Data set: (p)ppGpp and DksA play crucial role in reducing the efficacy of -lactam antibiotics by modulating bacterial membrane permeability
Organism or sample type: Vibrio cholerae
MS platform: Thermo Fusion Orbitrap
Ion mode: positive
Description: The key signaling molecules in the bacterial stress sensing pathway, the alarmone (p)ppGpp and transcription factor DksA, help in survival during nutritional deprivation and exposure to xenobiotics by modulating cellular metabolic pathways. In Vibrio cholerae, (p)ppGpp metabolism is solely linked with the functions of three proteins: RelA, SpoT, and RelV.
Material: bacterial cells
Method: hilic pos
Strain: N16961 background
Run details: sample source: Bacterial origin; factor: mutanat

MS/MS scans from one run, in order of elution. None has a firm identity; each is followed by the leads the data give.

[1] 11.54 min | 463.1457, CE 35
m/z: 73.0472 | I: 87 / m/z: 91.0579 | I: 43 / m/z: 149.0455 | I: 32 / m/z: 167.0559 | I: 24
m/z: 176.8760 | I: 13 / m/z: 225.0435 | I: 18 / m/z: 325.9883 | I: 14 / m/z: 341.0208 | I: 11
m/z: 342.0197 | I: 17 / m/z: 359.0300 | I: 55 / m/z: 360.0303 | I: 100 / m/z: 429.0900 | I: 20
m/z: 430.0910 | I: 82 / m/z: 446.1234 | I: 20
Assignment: Likely siloxane background ion.

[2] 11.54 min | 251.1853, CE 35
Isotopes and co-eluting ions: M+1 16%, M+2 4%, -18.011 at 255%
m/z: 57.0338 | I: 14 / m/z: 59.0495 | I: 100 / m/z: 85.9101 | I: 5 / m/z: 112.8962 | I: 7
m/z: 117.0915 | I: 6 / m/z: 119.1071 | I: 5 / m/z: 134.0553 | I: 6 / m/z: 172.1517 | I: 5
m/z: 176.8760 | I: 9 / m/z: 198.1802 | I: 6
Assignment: [M+H]+ of C12H26O5; best candidate, uncertain: Tetrapropylene glycol, CC(O)COC(C)COC(C)COC(C)CO. Likely class: Organooxygen compounds.
Annotated peaks: 119.1071 C6H15O2+ | 117.0915 C6H13O2+ | 59.0495 C3H7O+ | 57.0338 C3H5O+
Structure candidates for C12H26O5 [M+H]+, most likely first: Tetrapropylene glycol, CC(O)COC(C)COC(C)COC(C)CO 0.52 | CC(O)COC(C)COCC(C)OCC(C)O 0.06 | 1-[2-[2-(2-hydroxypropoxy)propoxy]propoxy]propan-2-ol, CC(O)COCC(C)OCC(C)OCC(C)O 0.05 | CC(O)COCC(C)OC(C)COCC(C)O 0.05 | 3-[3-[3-(3-hydroxypropoxy)propoxy]propoxy]propan-1-ol, OCCCOCCCOCCCOCCCO 0.05 | none of these 0.27

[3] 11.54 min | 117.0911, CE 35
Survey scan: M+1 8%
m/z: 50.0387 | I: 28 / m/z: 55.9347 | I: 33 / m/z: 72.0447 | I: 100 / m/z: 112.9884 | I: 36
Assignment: C6H13O2+; most likely C6H12O2 as [M+H]+. No structure assigned. Much of the strong signal is not assigned to this ion.

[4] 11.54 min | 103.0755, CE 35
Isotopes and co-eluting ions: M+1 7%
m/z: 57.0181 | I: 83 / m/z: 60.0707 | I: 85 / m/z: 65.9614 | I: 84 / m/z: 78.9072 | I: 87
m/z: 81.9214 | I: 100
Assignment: Ion formula probably C5H11O2+. Possibly formed in the source. Much of the strong signal is not assigned to this ion.

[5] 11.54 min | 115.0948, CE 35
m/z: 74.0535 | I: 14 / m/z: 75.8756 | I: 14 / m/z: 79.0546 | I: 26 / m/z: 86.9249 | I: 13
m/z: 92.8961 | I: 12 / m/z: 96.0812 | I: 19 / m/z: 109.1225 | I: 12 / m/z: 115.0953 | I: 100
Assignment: Ion formula C6H12NO+; adduct and structure open. The selected precursor is its M+1 isotope peak. The spectrum may be mixed.

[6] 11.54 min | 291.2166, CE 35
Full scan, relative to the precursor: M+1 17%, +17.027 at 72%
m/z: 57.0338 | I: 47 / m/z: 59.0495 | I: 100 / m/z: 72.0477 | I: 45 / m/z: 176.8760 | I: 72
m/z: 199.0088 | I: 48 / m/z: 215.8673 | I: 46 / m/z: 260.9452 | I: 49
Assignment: Ion formula probably C15H31O5+. A better scan would help confirm this. Much of the strong signal is not assigned to this ion.

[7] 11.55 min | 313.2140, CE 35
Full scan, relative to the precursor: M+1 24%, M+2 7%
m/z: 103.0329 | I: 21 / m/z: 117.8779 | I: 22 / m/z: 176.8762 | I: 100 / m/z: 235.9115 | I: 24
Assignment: Ion formula C16H34KO3+; adduct and structure open. This ion alone may not settle the call. Much of the strong signal is not assigned to this ion.

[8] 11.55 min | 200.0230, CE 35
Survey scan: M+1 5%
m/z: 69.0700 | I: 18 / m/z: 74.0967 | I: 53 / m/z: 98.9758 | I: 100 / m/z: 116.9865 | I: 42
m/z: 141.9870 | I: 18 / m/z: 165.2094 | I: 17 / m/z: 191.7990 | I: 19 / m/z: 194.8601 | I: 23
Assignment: Likely inorganic or metal-containing ion.

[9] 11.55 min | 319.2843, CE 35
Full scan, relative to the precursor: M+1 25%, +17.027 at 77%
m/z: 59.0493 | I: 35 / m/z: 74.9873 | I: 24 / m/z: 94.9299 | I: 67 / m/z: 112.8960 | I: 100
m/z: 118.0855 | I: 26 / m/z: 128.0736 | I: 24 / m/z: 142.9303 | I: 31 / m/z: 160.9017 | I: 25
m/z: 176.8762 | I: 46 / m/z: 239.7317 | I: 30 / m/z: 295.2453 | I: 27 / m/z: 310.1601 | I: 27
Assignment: Ion formula probably C18H39O4+. This ion alone may not settle the call. Much of the strong signal is not assigned to this ion.

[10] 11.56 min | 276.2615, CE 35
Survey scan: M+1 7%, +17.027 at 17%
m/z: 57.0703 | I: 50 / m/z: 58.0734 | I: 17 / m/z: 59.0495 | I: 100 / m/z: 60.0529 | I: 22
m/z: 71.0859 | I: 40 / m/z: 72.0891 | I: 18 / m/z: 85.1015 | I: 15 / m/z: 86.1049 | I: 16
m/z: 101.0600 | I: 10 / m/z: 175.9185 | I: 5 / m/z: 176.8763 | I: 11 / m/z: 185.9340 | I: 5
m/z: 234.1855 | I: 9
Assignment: C16H35O3+; most likely C16H34O3 as [M+H]+. No structure assigned. The selected precursor is its M+1 isotope peak.

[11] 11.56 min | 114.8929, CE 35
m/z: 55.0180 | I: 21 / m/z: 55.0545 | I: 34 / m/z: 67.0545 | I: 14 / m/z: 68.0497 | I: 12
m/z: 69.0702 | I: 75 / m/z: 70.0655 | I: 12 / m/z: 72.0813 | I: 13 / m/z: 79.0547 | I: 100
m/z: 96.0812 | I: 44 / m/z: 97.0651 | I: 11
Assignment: No confident match or formula. The spectrum may be mixed.

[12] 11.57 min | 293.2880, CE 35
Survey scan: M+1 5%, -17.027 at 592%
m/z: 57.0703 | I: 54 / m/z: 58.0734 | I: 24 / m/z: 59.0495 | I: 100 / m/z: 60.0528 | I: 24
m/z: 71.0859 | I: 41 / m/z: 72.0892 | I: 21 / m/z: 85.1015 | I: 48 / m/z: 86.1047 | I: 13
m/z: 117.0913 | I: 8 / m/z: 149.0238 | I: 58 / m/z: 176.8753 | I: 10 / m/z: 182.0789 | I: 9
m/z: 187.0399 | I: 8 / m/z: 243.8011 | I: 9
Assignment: C16H38NO3+; most likely C16H34O3 as [M+NH4]+. No structure assigned. The selected precursor is its M+1 isotope peak.

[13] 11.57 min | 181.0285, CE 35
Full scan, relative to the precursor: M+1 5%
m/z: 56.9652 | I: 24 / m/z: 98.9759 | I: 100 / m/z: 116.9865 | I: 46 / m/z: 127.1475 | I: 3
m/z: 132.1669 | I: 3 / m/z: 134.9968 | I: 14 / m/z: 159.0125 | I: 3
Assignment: Likely inorganic or metal-containing ion.

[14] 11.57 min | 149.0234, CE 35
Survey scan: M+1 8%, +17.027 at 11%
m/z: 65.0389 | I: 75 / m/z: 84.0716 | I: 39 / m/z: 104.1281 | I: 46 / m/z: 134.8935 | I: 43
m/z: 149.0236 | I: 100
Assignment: Ion formula C8H5O3+; adduct and structure open.

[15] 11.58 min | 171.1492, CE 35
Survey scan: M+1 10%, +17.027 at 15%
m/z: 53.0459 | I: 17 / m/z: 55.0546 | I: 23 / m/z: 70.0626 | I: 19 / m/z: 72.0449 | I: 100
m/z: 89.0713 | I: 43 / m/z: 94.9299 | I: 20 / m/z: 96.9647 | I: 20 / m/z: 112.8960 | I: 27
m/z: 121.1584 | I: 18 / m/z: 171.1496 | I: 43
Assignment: C9H19N2O+; most likely C9H18N2O as [M+H]+. No structure assigned. A better scan would help confirm this.
Annotated peaks: 171.1496 C9H19N2O+ precursor | 89.0713 C3H9N2O+ (C6H10 lost) | 72.0449 C3H6NO+ (C6H13N lost) | 55.0546 C4H7+
Structure candidates for C9H18N2O [M+H]+, most likely first: 3-Cyclohexyl-1,1-dimethylurea, CN(C)C(=O)NC1CCCCC1 0.42 | N,N,4,4,6-pentamethyl-5,6-dihydro-1,3-oxazin-2-amine, CC1CC(C)(C)N=C(N(C)C)O1 0.03 | none of these 0.55

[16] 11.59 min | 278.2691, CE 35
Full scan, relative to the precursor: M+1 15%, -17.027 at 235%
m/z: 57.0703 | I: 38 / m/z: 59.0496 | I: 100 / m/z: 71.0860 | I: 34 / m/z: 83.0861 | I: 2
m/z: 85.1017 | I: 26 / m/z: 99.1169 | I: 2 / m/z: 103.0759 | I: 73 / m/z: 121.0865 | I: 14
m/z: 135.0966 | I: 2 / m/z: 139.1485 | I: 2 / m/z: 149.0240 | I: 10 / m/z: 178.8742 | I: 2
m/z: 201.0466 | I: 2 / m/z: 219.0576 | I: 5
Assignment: Tentatively 1-[2-(2-methoxyethoxy)ethoxy]decane, CCCCCCCCCCOCCOCCOC or a related isomer (C15H32O3, [M+NH4]+). Likely class: Organooxygen compounds.
Annotated peaks: 121.0865 C5H13O3+ | 103.0759 C5H11O2+ | 85.1017 C6H13+ | 71.0860 C5H11+ | 59.0496 C3H7O+ | 57.0703 C4H9+
Structure candidates for C15H32O3 [M+NH4]+, most likely first: 1-[2-(2-methoxyethoxy)ethoxy]decane, CCCCCCCCCCOCCOCCOC 0.52 | 2-(1-decoxypropan-2-yloxy)ethanol, CCCCCCCCCCOCC(C)OCCO 0.04 | none of these 0.44

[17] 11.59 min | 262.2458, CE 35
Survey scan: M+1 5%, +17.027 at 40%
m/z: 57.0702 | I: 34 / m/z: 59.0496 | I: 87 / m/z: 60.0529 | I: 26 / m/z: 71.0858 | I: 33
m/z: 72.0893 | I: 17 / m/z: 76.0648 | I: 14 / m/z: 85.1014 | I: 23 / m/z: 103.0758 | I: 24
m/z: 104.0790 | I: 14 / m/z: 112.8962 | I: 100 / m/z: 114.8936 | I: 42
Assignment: Ion formula C15H33O3+; adduct and structure open. The selected precursor is its M+1 isotope peak.

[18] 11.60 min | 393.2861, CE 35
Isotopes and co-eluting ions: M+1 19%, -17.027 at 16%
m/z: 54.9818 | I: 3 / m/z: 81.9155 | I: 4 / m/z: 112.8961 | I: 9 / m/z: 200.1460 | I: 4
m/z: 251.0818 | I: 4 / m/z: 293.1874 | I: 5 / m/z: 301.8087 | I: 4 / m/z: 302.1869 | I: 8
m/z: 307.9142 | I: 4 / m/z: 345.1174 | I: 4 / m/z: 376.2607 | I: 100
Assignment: Ion formula probably C21H37N4O3+. A better scan would help confirm this.
Annotated peaks: 376.2607 C21H34N3O3+ (NH3 lost) | 293.1874 C16H25N2O3+

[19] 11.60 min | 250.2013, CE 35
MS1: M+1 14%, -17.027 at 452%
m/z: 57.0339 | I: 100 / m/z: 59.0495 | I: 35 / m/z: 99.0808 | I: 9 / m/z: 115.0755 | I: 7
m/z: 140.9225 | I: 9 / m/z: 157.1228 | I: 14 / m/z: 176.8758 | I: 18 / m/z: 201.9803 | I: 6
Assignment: Ion formula probably C12H28NO4+.
Annotated peaks: 157.1228 C9H17O2+ (C3H11NO2 lost) | 115.0755 C6H11O2+ | 99.0808 C6H11O+ | 59.0495 C3H7O+ | 57.0339 C3H5O+
Structure candidates for C12H24O4 [M+NH4]+, most likely first: C=CCOCC(C)OCC(C)OCC(C)O 0.31 | 2-[2-(2-prop-2-enoxypropoxy)propoxy]propan-1-ol, C=CCOC(C)COC(C)COC(C)CO 0.05 | none of these 0.64

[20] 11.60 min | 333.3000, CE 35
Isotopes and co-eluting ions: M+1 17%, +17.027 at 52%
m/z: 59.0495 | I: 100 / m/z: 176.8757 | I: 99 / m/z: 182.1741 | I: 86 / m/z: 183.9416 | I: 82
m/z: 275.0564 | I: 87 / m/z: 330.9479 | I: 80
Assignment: Ion formula probably C19H41O4+. A better scan would help confirm this. Much of the strong signal is not assigned to this ion.

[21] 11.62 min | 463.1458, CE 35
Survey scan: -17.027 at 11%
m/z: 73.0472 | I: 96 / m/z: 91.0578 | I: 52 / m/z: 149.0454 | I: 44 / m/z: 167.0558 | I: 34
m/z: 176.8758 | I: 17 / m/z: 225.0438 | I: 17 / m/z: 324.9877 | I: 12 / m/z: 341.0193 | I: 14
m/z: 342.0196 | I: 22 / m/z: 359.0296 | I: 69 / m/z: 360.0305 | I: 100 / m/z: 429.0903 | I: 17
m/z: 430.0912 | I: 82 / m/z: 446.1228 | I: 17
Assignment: Likely siloxane background ion.

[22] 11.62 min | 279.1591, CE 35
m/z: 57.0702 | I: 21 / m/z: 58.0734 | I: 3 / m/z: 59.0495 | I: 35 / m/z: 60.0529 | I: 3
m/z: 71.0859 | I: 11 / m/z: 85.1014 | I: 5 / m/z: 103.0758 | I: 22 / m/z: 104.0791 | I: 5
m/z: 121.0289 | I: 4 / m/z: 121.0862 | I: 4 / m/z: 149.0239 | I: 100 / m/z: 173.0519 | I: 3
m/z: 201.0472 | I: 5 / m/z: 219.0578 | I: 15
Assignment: C16H23O4+; most likely C16H22O4 as [M+H]+. No structure assigned. Likely class: Benzene and substituted derivatives. The spectrum may be mixed.
Annotated peaks: 149.0239 C8H5O3+ | 121.0862 C5H13O3+ | 103.0758 C5H11O2+ | 85.1014 C6H13+ | 71.0859 C5H11+ | 59.0495 C3H7O+ | 57.0702 C4H9+
Structure candidates for C16H22O4 [M+H]+, most likely first: Diisobutyl phthalate, CC(C)COC(=O)c1ccccc1C(=O)OCC(C)C 0.16 | Octyl hydrogen phthalate, CCCCCCCCOC(=O)c1ccccc1C(=O)O 0.08 | Dibutyl phthalate, CCCCOC(=O)c1ccccc1C(=O)OCCCC 0.05 | none of these 0.71

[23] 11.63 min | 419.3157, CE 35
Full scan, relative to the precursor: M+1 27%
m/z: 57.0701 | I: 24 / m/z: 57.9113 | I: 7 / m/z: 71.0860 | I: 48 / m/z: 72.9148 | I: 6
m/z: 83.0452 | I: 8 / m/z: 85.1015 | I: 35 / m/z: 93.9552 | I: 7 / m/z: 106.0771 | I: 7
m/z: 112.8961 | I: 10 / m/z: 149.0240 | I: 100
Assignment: Formula candidates: C26H43O4+, score 0.80. Assuming C26H43O4+: fragment formulas: 149.0240 C8H5O3+, 85.1015 C6H13+, 71.0860 C5H11+, 57.0701 C4H9+. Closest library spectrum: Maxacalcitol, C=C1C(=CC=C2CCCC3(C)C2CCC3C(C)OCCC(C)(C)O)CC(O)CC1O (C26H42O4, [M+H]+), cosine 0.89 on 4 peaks; too weak to name it.

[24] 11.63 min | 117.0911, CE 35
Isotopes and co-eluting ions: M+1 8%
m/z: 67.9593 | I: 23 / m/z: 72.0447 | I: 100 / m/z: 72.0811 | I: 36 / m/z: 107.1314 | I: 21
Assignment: C6H13O2+; most likely C6H12O2 as [M+H]+. No structure assigned. Much of the strong signal is not assigned to this ion.

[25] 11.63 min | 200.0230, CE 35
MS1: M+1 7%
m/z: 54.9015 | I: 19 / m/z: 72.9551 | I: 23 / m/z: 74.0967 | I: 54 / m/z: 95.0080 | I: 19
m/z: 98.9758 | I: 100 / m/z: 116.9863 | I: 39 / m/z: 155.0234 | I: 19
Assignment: Likely inorganic or metal-containing ion. A better scan would help confirm this.

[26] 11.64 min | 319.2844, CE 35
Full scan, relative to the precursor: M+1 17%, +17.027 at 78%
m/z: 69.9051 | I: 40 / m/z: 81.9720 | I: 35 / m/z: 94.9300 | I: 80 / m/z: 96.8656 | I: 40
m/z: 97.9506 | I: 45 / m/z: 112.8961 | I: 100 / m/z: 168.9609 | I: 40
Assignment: Ion formula probably C18H39O4+. This ion alone may not settle the call. Much of the strong signal is not assigned to this ion.

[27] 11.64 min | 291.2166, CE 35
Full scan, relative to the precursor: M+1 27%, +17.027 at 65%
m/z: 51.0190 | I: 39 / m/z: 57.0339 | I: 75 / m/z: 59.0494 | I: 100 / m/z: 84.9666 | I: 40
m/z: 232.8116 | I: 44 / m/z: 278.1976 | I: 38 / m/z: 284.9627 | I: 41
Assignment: Ion formula probably C15H31O5+. Much of the strong signal is not assigned to this ion.

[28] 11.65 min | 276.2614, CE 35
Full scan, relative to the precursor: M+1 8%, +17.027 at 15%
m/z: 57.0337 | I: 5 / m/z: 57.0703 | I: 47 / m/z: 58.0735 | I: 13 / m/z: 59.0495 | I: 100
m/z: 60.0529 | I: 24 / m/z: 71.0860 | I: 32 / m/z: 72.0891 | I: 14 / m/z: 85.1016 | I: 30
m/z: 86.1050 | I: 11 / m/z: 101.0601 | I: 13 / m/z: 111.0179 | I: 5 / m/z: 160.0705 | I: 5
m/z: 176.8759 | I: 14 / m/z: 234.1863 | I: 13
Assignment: C16H35O3+; most likely C16H34O3 as [M+H]+. No structure assigned. The selected precursor is its M+1 isotope peak.

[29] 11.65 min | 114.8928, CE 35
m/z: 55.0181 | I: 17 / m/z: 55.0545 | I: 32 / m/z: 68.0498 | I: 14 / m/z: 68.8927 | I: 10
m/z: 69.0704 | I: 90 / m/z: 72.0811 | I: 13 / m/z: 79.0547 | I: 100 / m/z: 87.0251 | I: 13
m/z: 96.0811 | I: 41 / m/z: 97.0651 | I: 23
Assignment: No annotation. The spectrum may be mixed.
